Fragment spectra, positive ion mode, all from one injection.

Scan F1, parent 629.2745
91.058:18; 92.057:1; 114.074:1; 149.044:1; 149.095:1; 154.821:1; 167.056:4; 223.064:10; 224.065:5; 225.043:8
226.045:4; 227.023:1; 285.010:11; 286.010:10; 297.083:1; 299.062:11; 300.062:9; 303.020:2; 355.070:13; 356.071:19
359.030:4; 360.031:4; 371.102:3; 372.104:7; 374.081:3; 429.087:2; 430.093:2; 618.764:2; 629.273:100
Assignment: Reads as siloxane background ion. Confidence 0.95. tR 8.6 min.

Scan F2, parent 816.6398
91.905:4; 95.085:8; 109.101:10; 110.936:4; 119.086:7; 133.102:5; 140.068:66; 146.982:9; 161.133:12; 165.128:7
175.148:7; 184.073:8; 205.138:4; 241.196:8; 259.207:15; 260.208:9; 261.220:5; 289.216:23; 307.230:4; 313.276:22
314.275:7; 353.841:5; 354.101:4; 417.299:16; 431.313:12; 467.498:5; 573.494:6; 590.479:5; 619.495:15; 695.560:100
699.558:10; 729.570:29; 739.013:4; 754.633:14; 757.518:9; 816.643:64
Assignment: Low-mass fragments fit 165.128 C11H17O+, 161.133 C12H17+, 133.102 C10H13+, 119.086 C9H11+, 109.101 C8H13+, 95.085 C7H11+. Formula: undetermined. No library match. tR 9.0 min.

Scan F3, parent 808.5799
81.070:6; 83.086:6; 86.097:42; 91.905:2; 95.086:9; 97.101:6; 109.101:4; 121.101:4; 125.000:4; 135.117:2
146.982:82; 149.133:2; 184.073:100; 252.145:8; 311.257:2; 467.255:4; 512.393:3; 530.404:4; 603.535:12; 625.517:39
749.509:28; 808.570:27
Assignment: Tentative composition C44H84NNaO8P+. Confidence 0.77. tR 8.4 min.
Peak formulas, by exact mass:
  81.070 C6H9+
  83.086 C6H11+
  86.097 C5H12N+
  95.086 C7H11+
  97.101 C7H13+
  109.101 C8H13+
  146.982 C2H5NaO4P+
  749.509 C41H75NaO8P+

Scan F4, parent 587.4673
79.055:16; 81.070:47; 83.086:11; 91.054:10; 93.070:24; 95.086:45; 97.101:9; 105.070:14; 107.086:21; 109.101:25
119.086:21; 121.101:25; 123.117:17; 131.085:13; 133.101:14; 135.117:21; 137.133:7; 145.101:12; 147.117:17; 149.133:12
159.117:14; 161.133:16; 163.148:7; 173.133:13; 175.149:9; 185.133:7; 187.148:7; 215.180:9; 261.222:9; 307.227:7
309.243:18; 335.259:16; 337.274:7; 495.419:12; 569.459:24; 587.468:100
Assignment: Tentative composition C37H63O5+. Likely class: Glycerolipids. Confidence 0.88. tR 8.5 min.
Peak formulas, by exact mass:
  79.055 C6H7+
  81.070 C6H9+
  83.086 C6H11+
  91.054 C7H7+
  93.070 C7H9+
  95.086 C7H11+
  97.101 C7H13+
  105.070 C8H9+
  107.086 C8H11+
  109.101 C8H13+
  119.086 C9H11+
  121.101 C9H13+
  123.117 C9H15+
  131.085 C10H11+
  133.101 C10H13+
  135.117 C10H15+
  137.133 C10H17+
  145.101 C11H13+
  147.117 C11H15+
  149.133 C11H17+
  159.117 C12H15+
  161.133 C12H17+
  163.148 C12H19+
  173.133 C13H17+
  175.149 C13H19+
  185.133 C14H17+
  187.148 C14H19+
  215.180 C16H23+
  261.222 C18H29O+
  307.227 C19H31O3+
  309.243 C19H33O3+
  335.259 C21H35O3+
  337.274 C21H37O3+
  495.419 C34H55O2+
  569.459 C37H61O4+
  587.468 precursor

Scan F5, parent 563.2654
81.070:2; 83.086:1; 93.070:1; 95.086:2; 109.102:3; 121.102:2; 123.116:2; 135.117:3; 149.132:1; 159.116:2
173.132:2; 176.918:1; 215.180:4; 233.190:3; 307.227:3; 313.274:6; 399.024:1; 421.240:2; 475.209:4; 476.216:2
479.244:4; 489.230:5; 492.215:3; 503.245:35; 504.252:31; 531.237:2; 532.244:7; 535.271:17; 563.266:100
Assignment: Tentative composition C34H35N4O4+. A better scan would help confirm this. Confidence 0.77. tR 9.1 min.
Peak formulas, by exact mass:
  81.070 C6H9+
  93.070 C7H9+
  95.086 C7H11+
  109.102 C8H13+
  121.102 C9H13+
  123.116 C9H15+
  135.117 C10H15+
  149.132 C11H17+
  159.116 C12H15+
  173.132 C13H17+
  215.180 C16H23+
  233.190 C16H25O+
  421.240 C28H29N4+
  479.244 C30H31N4O2+
  489.230 C31H29N4O2+
  503.245 C32H31N4O2+
  535.271 C33H35N4O3+
  563.266 precursor
Chance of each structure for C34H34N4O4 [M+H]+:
  C=CC1=C(C)c2cc3[nH]c(cc4nc(cc5[nH]c(cc1n2)c(C)c5CCC(=O)O)C(CCOC=O)=C4C)c(C)c3C=C 15%
  something else 85%

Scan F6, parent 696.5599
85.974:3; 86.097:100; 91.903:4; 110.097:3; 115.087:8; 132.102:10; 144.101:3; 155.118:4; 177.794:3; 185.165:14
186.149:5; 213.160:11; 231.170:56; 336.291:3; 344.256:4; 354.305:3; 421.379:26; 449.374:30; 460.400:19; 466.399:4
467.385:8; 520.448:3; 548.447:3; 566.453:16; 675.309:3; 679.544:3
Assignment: Likely formula C38H70N4O6 ([M+NH4]+, ion C38H74N5O6+). Confidence 0.90. tR 8.8 min.
Peak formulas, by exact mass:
  86.097 C5H12N+
  115.087 C5H11N2O+
  132.102 C6H14NO2+
  185.165 C10H21N2O+
  186.149 C10H20NO2+
  213.160 C11H21N2O2+
  231.170 C11H23N2O3+
  421.379 C26H49N2O2+
  449.374 C27H49N2O3+
  466.399 C27H52N3O3+
  467.385 C27H51N2O4+
  566.453 C32H60N3O5+

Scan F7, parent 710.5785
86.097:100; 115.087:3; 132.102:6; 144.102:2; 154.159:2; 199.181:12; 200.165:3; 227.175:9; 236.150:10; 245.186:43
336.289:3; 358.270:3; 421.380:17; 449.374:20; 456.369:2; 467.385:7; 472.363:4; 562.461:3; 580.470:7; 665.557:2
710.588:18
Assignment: Tentative composition C39H76N5O6+. Confidence 0.62. tR 9.1 min.
Peak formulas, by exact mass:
  86.097 C5H12N+
  132.102 C6H14NO2+
  199.181 C11H23N2O+
  227.175 C12H23N2O2+
  245.186 C12H25N2O3+
  421.380 C26H49N2O2+
  449.374 C27H49N2O3+
  467.385 C27H51N2O4+
  580.470 C33H62N3O5+
  710.588 precursor
Chance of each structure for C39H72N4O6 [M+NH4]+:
  CCCCCCCCCCCCC1CC(=O)NC(CC(C)C)C(=O)NC(CC(C)C)C(=O)NC(CC(C)C)C(=O)NC(CC(C)C)C(=O)O1 (in silico) 10%
  something else 90%

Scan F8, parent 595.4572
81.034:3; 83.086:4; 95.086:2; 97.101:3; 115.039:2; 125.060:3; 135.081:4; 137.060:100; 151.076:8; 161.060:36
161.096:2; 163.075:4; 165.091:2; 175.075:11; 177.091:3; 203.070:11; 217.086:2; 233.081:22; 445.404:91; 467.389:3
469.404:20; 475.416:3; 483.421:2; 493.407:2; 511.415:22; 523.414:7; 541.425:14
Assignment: Likely formula C35H62O7 ([M+H]+, ion C35H63O7+). Confidence 0.89. tR 8.6 min.
Peak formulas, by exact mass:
  135.081 C9H11O+
  137.060 C8H9O2+
  151.076 C9H11O2+
  161.060 C10H9O2+
  175.075 C11H11O2+
  203.070 C12H11O3+
  233.081 C13H13O4+
  445.404 C30H53O2+
  469.404 C32H53O2+
  511.415 C34H55O3+
  523.414 C35H55O3+
  541.425 C35H57O4+

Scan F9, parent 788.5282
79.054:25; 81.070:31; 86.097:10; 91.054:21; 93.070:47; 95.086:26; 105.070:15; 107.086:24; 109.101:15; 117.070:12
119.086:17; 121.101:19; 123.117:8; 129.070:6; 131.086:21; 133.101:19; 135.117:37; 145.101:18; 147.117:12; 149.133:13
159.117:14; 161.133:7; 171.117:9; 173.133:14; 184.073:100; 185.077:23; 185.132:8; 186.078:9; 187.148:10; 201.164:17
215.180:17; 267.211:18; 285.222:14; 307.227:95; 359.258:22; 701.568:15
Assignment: Tentative composition C45H75NO8P+. Confidence 0.75. tR 9.0 min.
Peak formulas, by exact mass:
  79.054 C6H7+
  81.070 C6H9+
  86.097 C5H12N+
  91.054 C7H7+
  93.070 C7H9+
  95.086 C7H11+
  105.070 C8H9+
  107.086 C8H11+
  109.101 C8H13+
  117.070 C9H9+
  119.086 C9H11+
  121.101 C9H13+
  123.117 C9H15+
  129.070 C10H9+
  131.086 C10H11+
  133.101 C10H13+
  135.117 C10H15+
  145.101 C11H13+
  147.117 C11H15+
  149.133 C11H17+
  159.117 C12H15+
  161.133 C12H17+
  171.117 C13H15+
  173.133 C13H17+
  184.073 C5H15NO4P+
  185.132 C14H17+
  187.148 C14H19+
  201.164 C15H21+
  215.180 C16H23+
  267.211 C20H27+
  285.222 C20H29O+
  307.227 C19H31O3+
  359.258 C23H35O3+

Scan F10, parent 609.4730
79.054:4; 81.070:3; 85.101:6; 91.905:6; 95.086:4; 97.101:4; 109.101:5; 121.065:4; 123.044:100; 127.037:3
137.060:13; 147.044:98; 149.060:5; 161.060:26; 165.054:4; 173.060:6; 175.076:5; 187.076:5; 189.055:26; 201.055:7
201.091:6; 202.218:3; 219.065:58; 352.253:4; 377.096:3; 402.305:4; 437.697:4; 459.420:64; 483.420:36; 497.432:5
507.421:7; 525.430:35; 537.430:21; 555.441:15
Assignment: Tentative composition C36H65O7+. Confidence 0.57. tR 8.3 min.
Peak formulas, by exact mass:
  79.054 C6H7+
  85.101 C6H13+
  95.086 C7H11+
  97.101 C7H13+
  109.101 C8H13+
  121.065 C8H9O+
  123.044 C7H7O2+
  137.060 C8H9O2+
  147.044 C9H7O2+
  149.060 C9H9O2+
  161.060 C10H9O2+
  165.054 C9H9O3+
  173.060 C11H9O2+
  175.076 C11H11O2+
  187.076 C12H11O2+
  189.055 C11H9O3+
  201.055 C12H9O3+
  201.091 C13H13O2+
  219.065 C12H11O4+
  459.420 C31H55O2+
  483.420 C33H55O2+
  507.421 C35H55O2+
  525.430 C35H57O3+
  537.430 C36H57O3+
  555.441 C36H59O4+

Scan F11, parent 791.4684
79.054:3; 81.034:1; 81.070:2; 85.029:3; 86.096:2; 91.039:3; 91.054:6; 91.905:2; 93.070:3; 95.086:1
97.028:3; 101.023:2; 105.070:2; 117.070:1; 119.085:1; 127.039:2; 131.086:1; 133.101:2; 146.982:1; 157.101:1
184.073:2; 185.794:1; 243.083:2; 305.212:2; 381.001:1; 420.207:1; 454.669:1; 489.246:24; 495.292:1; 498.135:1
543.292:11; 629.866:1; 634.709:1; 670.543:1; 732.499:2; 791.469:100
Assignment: Low-mass fragments fit 133.101 C10H13+, 127.039 C6H7O3+, 119.085 C9H11+, 105.070 C8H9+, 101.023 C4H5O3+, 97.028 C5H5O2+, 95.086 C7H11+, 93.070 C7H9+, 91.054 C7H7+, 91.039 C3H7O3+, 86.096 C5H12N+, 85.029 C4H5O2+, 81.070 C6H9+, 79.054 C6H7+. Formula: undetermined. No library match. tR 8.5 min.

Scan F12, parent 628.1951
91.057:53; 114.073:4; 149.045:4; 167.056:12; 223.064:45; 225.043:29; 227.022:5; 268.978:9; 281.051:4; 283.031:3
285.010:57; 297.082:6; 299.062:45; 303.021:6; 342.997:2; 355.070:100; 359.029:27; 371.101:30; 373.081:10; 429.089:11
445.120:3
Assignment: Reads as siloxane background ion. Confidence 0.95. tR 8.7 min.

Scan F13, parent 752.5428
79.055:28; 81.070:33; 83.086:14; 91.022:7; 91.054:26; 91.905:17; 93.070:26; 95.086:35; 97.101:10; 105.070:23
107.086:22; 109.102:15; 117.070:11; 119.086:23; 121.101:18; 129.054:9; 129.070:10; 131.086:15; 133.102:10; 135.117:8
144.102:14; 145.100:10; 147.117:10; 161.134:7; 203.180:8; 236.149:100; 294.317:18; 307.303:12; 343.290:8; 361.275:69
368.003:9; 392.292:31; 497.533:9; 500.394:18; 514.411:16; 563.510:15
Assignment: Low-mass fragments fit 147.117 C11H15+, 144.102 C7H14NO2+, 135.117 C10H15+, 131.086 C10H11+, 129.070 C10H9+, 121.101 C9H13+, 119.086 C9H11+, 117.070 C9H9+, 109.102 C8H13+, 107.086 C8H11+, 105.070 C8H9+, 97.101 C7H13+, 95.086 C7H11+, 93.070 C7H9+, 91.054 C7H7+, 83.086 C6H11+, 81.070 C6H9+, 79.055 C6H7+. Formula candidates: C39H79NO10P+ (score 0.36, explains 88%). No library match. tR 8.1 min.

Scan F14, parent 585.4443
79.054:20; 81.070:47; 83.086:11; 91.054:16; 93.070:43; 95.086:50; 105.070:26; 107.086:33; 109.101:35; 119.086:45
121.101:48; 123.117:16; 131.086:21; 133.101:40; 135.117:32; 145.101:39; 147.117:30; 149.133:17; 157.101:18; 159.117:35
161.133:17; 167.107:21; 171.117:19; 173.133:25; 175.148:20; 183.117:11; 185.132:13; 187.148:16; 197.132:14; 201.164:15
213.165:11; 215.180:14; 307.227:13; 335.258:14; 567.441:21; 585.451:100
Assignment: Low-mass fragments fit 173.133 C13H17+, 171.117 C13H15+, 161.133 C12H17+, 159.117 C12H15+, 157.101 C12H13+, 149.133 C11H17+, 147.117 C11H15+, 145.101 C11H13+, 135.117 C10H15+, 133.101 C10H13+, 131.086 C10H11+, 123.117 C9H15+, 121.101 C9H13+, 119.086 C9H11+, 109.101 C8H13+, 107.086 C8H11+, 105.070 C8H9+, 95.086 C7H11+, 93.070 C7H9+, 91.054 C7H7+, 83.086 C6H11+, 81.070 C6H9+, 79.054 C6H7+. Formula candidates: C37H62O3P+ (score 0.09, explains 96%). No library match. tR 9.1 min.

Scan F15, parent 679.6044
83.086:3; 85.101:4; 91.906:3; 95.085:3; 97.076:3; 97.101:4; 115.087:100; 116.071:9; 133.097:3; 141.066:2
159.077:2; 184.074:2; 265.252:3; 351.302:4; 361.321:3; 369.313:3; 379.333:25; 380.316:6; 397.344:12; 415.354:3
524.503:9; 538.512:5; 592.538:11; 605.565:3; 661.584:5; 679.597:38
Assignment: Low-mass fragments fit 116.071 C5H10NO2+, 115.087 C5H11N2O+. Formula: undetermined. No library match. tR 8.9 min.

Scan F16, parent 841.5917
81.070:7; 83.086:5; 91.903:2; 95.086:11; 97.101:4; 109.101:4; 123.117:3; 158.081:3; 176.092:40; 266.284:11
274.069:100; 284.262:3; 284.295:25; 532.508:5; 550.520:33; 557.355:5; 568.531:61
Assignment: Low-mass fragments fit 95.086 C7H11+, 83.086 C6H11+, 81.070 C6H9+. Formula: undetermined. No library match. tR 7.8 min.

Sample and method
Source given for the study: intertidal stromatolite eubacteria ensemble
Instrument: Q Exactive
Study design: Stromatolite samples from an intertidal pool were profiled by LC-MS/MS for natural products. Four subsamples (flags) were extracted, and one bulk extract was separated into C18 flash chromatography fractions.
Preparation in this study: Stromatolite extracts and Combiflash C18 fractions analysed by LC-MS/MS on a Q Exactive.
Flag: 1
Material: stromatolite
Setting: intertidal pool
Dataset: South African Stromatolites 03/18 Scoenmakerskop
